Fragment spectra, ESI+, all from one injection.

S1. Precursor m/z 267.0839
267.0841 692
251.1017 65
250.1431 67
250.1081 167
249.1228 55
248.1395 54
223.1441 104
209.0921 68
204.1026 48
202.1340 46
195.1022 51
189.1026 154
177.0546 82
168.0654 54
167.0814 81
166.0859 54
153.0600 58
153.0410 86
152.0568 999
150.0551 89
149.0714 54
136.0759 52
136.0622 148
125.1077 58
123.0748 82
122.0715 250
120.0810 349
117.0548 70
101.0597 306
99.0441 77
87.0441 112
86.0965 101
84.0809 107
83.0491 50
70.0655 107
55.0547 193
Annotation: Small ions: 136.0759 C8H10NO+, 136.0622 C5H6N5+, 122.0715 C6H8N3+, 120.0810 C8H10N+, 117.0548 C5H9O3+, 101.0597 C5H9O2+, 99.0441 C5H7O2+, 87.0441 C4H7O2+, 86.0965 C5H12N+, 84.0809 C5H10N+, 70.0655 C4H8N+, 55.0547 C4H7+. Often a marker: 120.0810 (phenylalanine immonium); isomers are possible. Formula: undetermined. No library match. RT 0.4 min.

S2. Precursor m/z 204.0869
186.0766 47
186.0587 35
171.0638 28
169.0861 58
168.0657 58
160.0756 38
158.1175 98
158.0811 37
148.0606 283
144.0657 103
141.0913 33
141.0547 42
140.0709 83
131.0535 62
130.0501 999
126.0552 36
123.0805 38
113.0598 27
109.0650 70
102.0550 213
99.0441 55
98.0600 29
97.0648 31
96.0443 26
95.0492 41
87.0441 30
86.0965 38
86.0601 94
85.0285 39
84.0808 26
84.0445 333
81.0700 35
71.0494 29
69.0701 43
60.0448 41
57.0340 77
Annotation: [M+H]+ of C8H13NO5; a weak lead is 2-(propanoylamino)pentanedioic acid, CCC(=O)NC(CCC(=O)O)C(=O)O or something close to it. Likely class: Carboxylic acids and derivatives. Confidence 0.57. RT 0.4 min.
Annotated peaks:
- m/z 57.0340 C3H5O+
- m/z 60.0448 C2H6NO+
- m/z 69.0701 C5H9+
- m/z 84.0445 C4H6NO+
- m/z 86.0601 C4H8NO+
- m/z 95.0492 C6H7O+
- m/z 99.0441 C5H7O2+
- m/z 102.0550 C4H8NO2+
- m/z 109.0650 C7H9O+ loss of CH5NO4
- m/z 130.0501 C5H8NO3+ loss of C3H6O2
- m/z 140.0709 C7H10NO2+ loss of CH2O2 + H2O
- m/z 141.0547 C7H9O3+ loss of CH5NO2
- m/z 144.0657 C6H10NO3+ loss of C2H4O2
- m/z 148.0606 C5H10NO4+ loss of C3H4O
- m/z 168.0657 C8H10NO3+ loss of 2 H2O
- m/z 186.0766 C8H12NO4+ loss of H2O
Possible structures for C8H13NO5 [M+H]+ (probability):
- 2-(propanoylamino)pentanedioic acid, CCC(=O)NC(CCC(=O)O)C(=O)O 41%
- other 59%

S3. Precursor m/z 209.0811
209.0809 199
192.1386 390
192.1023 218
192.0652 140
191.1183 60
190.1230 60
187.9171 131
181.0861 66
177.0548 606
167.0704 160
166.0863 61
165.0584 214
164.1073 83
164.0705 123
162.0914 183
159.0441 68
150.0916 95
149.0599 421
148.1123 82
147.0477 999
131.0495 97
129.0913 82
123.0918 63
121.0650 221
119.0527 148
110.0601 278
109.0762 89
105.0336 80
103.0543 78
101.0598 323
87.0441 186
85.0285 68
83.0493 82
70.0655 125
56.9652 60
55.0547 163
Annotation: Mass differences fit CH4O to 177.0548, C2H2O to 167.0704, C2H4O2 to 149.0599. Small ions: 167.0704 C9H11O3+, 129.0913 C7H13O2+, 121.0650 C8H9O+, 103.0543 C8H7+, 101.0598 C5H9O2+, 87.0441 C4H7O2+, 85.0285 C4H5O2+, 83.0493 C5H7O+, 70.0655 C4H8N+, 55.0547 C4H7+. Formula: undetermined. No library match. RT 0.5 min.

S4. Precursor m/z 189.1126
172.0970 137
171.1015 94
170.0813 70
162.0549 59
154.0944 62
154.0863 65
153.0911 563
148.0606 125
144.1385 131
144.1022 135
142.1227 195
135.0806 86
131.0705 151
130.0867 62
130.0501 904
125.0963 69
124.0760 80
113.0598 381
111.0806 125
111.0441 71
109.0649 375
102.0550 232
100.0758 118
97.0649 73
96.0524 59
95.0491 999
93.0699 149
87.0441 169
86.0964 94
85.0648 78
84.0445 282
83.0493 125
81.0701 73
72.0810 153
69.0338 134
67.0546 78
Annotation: C9H17O4+; most likely C9H16O4 as [M+H]+. No structure assigned. Confidence 0.79. RT 0.5 min.
Annotated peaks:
- m/z 67.0546 C5H7+
- m/z 69.0338 C4H5O+
- m/z 81.0701 C6H9+
- m/z 83.0493 C5H7O+
- m/z 85.0648 C5H9O+
- m/z 87.0441 C4H7O2+
- m/z 93.0699 C7H9+ loss of C2H8O4
- m/z 95.0491 C6H7O+ loss of C3H10O3
- m/z 97.0649 C6H9O+ loss of C3H8O3
- m/z 109.0649 C7H9O+ loss of C2H8O3
- m/z 111.0441 C6H7O2+ loss of C3H10O2
- m/z 111.0806 C7H11O+ loss of C2H6O3
- m/z 113.0598 C6H9O2+ loss of C3H8O2
- m/z 125.0963 C8H13O+ loss of CH2O2 + H2O
- m/z 131.0705 C6H11O3+ loss of C3H6O
- m/z 135.0806 C9H11O+ loss of 3 H2O
- m/z 153.0911 C9H13O2+ loss of 2 H2O
- m/z 171.1015 C9H15O3+ loss of H2O

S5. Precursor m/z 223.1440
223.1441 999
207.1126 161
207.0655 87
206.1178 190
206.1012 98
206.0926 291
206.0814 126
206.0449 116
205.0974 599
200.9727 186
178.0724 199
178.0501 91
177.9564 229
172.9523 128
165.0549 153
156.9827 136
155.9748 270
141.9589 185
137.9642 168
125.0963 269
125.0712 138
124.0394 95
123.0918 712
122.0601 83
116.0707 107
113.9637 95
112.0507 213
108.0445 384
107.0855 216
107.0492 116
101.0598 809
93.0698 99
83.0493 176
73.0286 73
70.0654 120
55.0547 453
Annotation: Ion formula probably C12H19N2O2+. Confidence 0.57. RT 0.5 min.
Annotated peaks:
- m/z 55.0547 C4H7+
- m/z 70.0654 C4H8N+
- m/z 73.0286 C3H5O2+
- m/z 83.0493 C5H7O+
- m/z 93.0698 C7H9+
- m/z 101.0598 C5H9O2+
- m/z 107.0492 C7H7O+
- m/z 107.0855 C8H11+
- m/z 108.0445 C6H6NO+
- m/z 116.0707 C5H10NO2+
- m/z 122.0601 C7H8NO+
- m/z 123.0918 C7H11N2+
- m/z 124.0394 C6H6NO2+ loss of C6H13N
- m/z 125.0712 C6H9N2O+ loss of C6H10O
- m/z 125.0963 C8H13O+ loss of C4H6N2O
- m/z 206.1178 C12H16NO2+ loss of NH3
- m/z 207.1126 C11H15N2O2+ loss of CH4
- m/z 223.1441 C12H19N2O2+ (precursor)

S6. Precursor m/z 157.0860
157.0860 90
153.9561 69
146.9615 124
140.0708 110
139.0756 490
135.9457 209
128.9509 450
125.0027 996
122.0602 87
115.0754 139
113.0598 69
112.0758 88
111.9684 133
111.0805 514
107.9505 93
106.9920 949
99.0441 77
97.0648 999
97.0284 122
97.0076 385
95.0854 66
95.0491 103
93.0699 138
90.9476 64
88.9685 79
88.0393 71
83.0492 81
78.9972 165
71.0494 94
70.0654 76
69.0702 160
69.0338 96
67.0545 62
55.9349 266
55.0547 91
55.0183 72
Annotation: C8H13O3+; most likely C8H12O3 as [M+H]+. No structure assigned. Much of the strong signal is not assigned to this ion. RT 0.5 min.

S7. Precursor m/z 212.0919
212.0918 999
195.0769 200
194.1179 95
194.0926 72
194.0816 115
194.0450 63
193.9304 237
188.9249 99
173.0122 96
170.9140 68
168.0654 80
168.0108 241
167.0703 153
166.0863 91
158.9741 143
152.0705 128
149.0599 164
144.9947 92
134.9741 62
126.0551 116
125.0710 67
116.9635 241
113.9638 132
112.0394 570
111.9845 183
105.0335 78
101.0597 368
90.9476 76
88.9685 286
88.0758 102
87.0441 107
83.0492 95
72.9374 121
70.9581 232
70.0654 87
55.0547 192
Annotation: Ion formula C10H14NO4+; adduct and structure open. RT 0.5 min.

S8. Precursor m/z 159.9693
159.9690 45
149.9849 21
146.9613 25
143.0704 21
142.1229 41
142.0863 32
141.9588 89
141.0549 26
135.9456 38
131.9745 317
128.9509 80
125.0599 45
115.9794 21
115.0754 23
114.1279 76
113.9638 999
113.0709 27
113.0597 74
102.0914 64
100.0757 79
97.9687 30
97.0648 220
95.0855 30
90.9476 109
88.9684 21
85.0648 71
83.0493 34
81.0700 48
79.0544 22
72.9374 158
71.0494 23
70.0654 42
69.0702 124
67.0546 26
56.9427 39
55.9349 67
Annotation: Likely inorganic or metal-containing ion. Confidence 0.80. RT 0.5 min.

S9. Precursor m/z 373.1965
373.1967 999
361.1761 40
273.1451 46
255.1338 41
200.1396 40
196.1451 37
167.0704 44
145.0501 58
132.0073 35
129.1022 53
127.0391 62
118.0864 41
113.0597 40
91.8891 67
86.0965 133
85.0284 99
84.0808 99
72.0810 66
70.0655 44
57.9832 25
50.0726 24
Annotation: Ion formula probably C17H29N2O7+. Another ion of the same compound would help confirm this. Confidence 0.71. RT 0.5 min.
Annotated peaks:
- m/z 70.0655 C4H8N+
- m/z 72.0810 C4H10N+
- m/z 84.0808 C5H10N+
- m/z 85.0284 C4H5O2+
- m/z 86.0965 C5H12N+
- m/z 113.0597 C6H9O2+
- m/z 118.0864 C5H12NO2+
- m/z 127.0391 C6H7O3+
- m/z 129.1022 C6H13N2O+
- m/z 145.0501 C6H9O4+
- m/z 167.0704 C9H11O3+
- m/z 255.1338 C12H19N2O4+
- m/z 273.1451 C12H21N2O5+
- m/z 373.1967 C17H29N2O7+ (precursor)

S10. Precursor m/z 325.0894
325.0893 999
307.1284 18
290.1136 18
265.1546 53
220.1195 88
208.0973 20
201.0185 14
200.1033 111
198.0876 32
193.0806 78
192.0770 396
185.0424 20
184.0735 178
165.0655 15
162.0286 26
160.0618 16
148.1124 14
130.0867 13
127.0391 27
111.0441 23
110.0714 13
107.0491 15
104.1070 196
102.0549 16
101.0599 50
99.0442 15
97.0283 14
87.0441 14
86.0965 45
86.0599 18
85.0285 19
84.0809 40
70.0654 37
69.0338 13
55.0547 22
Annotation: Small ions: 127.0391 C6H7O3+, 111.0441 C6H7O2+, 104.1070 C5H14NO+, 101.0599 C5H9O2+, 86.0965 C5H12N+, 84.0809 C5H10N+, 70.0654 C4H8N+, 55.0547 C4H7+. Often a marker: 104.1070 (choline); isomers are possible. Formula: undetermined. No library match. RT 0.5 min.

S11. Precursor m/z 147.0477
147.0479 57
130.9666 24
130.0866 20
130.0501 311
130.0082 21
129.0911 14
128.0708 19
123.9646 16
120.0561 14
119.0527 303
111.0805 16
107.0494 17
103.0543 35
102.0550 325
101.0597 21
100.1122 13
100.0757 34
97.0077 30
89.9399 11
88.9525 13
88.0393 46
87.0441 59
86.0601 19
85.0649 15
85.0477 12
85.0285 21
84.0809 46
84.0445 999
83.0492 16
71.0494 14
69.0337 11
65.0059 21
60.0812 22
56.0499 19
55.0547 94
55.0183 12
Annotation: Mass differences fit CO to 119.0527. Small ions: 87.0441 C4H7O2+, 84.0445 C4H6NO+, 55.0547 C4H7+. Often a marker: 84.0445 (glutamate or glutamine fragment); isomers are possible. Formula: undetermined. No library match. RT 0.5 min.

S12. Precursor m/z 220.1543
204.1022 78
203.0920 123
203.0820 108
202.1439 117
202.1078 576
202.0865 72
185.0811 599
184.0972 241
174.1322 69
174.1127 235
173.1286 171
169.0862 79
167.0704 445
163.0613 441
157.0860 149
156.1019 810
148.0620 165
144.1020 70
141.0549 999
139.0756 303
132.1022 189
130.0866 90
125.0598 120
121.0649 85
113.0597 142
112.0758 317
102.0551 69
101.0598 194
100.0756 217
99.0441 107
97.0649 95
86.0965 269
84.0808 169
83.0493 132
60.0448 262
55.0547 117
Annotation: C10H22NO4+; most likely C10H21NO4 as [M+H]+. No structure assigned. RT 0.5 min.

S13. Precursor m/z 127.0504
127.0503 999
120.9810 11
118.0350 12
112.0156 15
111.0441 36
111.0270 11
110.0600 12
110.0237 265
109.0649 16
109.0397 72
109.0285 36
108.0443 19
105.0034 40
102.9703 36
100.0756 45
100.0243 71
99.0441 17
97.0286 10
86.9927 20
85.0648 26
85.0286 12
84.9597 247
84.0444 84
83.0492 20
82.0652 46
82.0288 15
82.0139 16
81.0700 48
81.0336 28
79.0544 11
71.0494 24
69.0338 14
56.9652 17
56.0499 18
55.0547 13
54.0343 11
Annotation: Likely Thymine, Cc1cnc(O)nc1O (C5H6N2O2, [M+H]+). RT 0.5 min.

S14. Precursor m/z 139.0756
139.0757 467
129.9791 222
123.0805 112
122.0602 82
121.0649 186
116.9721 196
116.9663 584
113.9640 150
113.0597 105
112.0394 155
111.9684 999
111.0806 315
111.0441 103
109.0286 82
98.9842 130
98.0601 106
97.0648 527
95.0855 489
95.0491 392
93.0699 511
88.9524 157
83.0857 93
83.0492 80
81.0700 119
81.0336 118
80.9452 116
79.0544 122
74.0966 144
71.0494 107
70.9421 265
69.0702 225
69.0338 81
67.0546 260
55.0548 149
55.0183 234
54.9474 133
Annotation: Ion formula C8H11O2+; adduct and structure open. A better scan would help confirm this. Confidence 0.93. RT 0.5 min.
Annotated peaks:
- m/z 55.0183 C3H3O+ loss of C5H8O
- m/z 55.0548 C4H7+ loss of C4H4O2
- m/z 67.0546 C5H7+ loss of C3H4O2
- m/z 69.0338 C4H5O+ loss of C4H6O
- m/z 69.0702 C5H9+ loss of C3H2O2
- m/z 71.0494 C4H7O+ loss of C4H4O
- m/z 79.0544 C6H7+ loss of C2H4O2
- m/z 81.0336 C5H5O+ loss of C3H6O
- m/z 81.0700 C6H9+ loss of C2H2O2
- m/z 83.0492 C5H7O+ loss of C3H4O
- m/z 83.0857 C6H11+ loss of C2O2
- m/z 93.0699 C7H9+ loss of CH2O2
- m/z 95.0491 C6H7O+ loss of C2H4O
- m/z 95.0855 C7H11+ loss of CO2
- m/z 97.0648 C6H9O+ loss of C2H2O
- m/z 109.0286 C6H5O2+ loss of C2H6
- m/z 111.0441 C6H7O2+ loss of C2H4
- m/z 111.0806 C7H11O+ loss of CO
- m/z 113.0597 C6H9O2+ loss of C2H2
- m/z 121.0649 C8H9O+ loss of H2O
- m/z 139.0757 C8H11O2+ (precursor)

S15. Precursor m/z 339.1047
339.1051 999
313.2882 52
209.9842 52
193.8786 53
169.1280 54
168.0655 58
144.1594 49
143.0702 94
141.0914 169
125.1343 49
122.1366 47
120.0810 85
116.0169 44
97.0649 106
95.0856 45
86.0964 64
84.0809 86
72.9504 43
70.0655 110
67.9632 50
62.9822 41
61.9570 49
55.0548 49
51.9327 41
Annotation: Small ions: 168.0655 C8H10NO3+, 143.0702 C7H11O3+, 141.0914 C8H13O2+, 120.0810 C8H10N+, 97.0649 C6H9O+, 95.0856 C7H11+, 86.0964 C5H12N+, 84.0809 C5H10N+, 70.0655 C4H8N+, 55.0548 C4H7+. Often a marker: 120.0810 (phenylalanine immonium), 86.0964 (leucine or isoleucine immonium), 84.0809 (lysine or pipecolate immonium); isomers are possible. Formula: undetermined. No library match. RT 0.6 min.

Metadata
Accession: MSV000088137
